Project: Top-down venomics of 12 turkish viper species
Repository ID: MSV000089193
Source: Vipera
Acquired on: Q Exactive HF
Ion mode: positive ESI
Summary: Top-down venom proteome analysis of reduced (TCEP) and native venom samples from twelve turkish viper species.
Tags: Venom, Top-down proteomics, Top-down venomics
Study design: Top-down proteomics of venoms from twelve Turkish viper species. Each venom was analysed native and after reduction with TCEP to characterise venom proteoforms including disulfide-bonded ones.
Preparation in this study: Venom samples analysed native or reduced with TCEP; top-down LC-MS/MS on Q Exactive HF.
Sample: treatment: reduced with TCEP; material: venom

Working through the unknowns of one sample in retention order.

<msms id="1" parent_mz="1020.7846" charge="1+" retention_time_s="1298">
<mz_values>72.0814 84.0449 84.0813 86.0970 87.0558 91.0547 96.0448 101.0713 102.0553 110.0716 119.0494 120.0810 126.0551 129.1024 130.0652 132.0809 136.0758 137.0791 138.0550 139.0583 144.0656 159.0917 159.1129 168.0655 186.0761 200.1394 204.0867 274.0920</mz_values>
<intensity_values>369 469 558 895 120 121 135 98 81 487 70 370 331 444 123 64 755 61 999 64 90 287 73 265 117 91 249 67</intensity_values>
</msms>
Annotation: Fragments with one fitting formula: 138.0550 C7H8NO2+, 136.0758 C8H10NO+, 120.0810 C8H10N+, 110.0716 C5H8N3+, 86.0970 C5H12N+, 84.0813 C5H10N+, 84.0449 C4H6NO+, 72.0814 C4H10N+. Often a marker: 136.0758 (tyrosine immonium), 120.0810 (phenylalanine immonium), 110.0716 (histidine immonium); isomers are possible. Formula: undetermined. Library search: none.

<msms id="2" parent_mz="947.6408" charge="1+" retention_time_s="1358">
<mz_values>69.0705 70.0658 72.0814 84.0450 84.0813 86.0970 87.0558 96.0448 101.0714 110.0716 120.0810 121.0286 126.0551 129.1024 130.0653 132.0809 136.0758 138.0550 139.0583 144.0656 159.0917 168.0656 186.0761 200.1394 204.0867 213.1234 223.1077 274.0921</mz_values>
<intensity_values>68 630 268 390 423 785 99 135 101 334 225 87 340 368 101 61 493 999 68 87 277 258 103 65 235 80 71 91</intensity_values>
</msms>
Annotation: Fragments with one fitting formula: 138.0550 C7H8NO2+, 136.0758 C8H10NO+, 126.0551 C6H8NO2+, 110.0716 C5H8N3+, 86.0970 C5H12N+, 84.0813 C5H10N+, 84.0450 C4H6NO+, 70.0658 C4H8N+. Often a marker: 136.0758 (tyrosine immonium), 110.0716 (histidine immonium), 86.0970 (leucine or isoleucine immonium); isomers are possible. Formula: undetermined. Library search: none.

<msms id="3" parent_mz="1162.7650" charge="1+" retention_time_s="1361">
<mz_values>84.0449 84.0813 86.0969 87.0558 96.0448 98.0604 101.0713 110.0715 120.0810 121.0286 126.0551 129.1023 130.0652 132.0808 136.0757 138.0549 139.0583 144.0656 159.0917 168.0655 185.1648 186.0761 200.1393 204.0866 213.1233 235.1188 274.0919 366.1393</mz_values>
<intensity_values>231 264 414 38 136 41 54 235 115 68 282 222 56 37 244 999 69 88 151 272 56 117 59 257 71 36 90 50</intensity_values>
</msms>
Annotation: Fragments with one fitting formula: 159.0917 C10H11N2+, 138.0549 C7H8NO2+, 136.0757 C8H10NO+, 126.0551 C6H8NO2+, 110.0715 C5H8N3+, 86.0969 C5H12N+, 84.0813 C5H10N+, 84.0449 C4H6NO+. Often a marker: 159.0917 (tryptophan immonium), 136.0757 (tyrosine immonium), 110.0715 (histidine immonium); isomers are possible. Formula: undetermined. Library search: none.

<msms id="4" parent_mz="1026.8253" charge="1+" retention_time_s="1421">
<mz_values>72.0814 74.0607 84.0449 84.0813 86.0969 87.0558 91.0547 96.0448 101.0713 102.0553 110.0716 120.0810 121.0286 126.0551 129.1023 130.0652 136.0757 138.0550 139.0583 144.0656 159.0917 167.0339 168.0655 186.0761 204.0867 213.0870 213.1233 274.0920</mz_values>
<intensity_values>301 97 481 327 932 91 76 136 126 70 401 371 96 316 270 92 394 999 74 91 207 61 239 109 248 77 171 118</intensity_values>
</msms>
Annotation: Fragments with one fitting formula: 138.0550 C7H8NO2+, 136.0757 C8H10NO+, 126.0551 C6H8NO2+, 120.0810 C8H10N+, 110.0716 C5H8N3+, 86.0969 C5H12N+, 84.0813 C5H10N+, 84.0449 C4H6NO+. Often a marker: 136.0757 (tyrosine immonium), 120.0810 (phenylalanine immonium), 110.0716 (histidine immonium); isomers are possible. Formula: undetermined. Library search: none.

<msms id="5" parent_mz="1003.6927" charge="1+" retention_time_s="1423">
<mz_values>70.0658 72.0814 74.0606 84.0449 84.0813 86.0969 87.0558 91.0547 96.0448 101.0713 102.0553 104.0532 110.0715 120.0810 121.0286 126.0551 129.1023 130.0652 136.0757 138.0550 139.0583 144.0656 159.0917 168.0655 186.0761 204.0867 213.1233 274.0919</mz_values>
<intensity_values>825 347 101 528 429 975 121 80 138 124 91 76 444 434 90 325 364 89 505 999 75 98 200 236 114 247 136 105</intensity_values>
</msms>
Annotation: Fragments with one fitting formula: 138.0550 C7H8NO2+, 136.0757 C8H10NO+, 120.0810 C8H10N+, 110.0715 C5H8N3+, 86.0969 C5H12N+, 84.0813 C5H10N+, 84.0449 C4H6NO+, 70.0658 C4H8N+. Often a marker: 136.0757 (tyrosine immonium), 120.0810 (phenylalanine immonium), 110.0715 (histidine immonium); isomers are possible. Formula: undetermined. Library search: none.

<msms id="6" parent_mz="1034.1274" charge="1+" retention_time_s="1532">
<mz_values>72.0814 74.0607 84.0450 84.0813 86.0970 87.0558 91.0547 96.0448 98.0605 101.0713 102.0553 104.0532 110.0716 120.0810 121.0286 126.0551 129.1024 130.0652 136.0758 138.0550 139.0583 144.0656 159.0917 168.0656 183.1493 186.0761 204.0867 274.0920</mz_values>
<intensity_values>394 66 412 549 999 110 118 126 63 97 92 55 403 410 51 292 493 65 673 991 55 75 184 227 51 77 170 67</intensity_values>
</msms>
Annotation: Fragments with one fitting formula: 138.0550 C7H8NO2+, 136.0758 C8H10NO+, 120.0810 C8H10N+, 110.0716 C5H8N3+, 86.0970 C5H12N+, 84.0813 C5H10N+, 84.0450 C4H6NO+, 72.0814 C4H10N+. Often a marker: 136.0758 (tyrosine immonium), 120.0810 (phenylalanine immonium), 110.0716 (histidine immonium); isomers are possible. Formula: undetermined. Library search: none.

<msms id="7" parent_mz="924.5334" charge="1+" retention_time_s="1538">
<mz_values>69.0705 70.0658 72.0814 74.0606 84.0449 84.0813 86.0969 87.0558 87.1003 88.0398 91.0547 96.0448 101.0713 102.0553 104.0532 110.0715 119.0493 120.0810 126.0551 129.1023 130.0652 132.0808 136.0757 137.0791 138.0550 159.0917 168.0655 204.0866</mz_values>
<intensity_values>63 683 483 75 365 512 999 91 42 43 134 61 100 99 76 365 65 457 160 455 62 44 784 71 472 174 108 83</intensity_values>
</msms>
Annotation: Fragments with one fitting formula: 138.0550 C7H8NO2+, 136.0757 C8H10NO+, 120.0810 C8H10N+, 86.0969 C5H12N+, 84.0813 C5H10N+, 84.0449 C4H6NO+, 72.0814 C4H10N+, 70.0658 C4H8N+. Often a marker: 136.0757 (tyrosine immonium), 120.0810 (phenylalanine immonium), 86.0969 (leucine or isoleucine immonium); isomers are possible. Formula: undetermined. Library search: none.

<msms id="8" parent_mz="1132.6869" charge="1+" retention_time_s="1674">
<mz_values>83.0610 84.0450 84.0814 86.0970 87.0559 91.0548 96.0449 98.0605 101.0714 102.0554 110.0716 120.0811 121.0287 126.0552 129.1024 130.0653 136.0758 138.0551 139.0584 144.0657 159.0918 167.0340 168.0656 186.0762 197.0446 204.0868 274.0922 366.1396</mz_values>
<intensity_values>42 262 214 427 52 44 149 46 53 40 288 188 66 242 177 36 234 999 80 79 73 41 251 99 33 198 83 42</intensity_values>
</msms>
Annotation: Fragments with one fitting formula: 168.0656 C8H10NO3+, 138.0551 C7H8NO2+, 136.0758 C8H10NO+, 126.0552 C6H8NO2+, 110.0716 C5H8N3+, 86.0970 C5H12N+, 84.0814 C5H10N+, 84.0450 C4H6NO+. Often a marker: 136.0758 (tyrosine immonium), 110.0716 (histidine immonium), 86.0970 (leucine or isoleucine immonium); isomers are possible. Formula: undetermined. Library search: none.
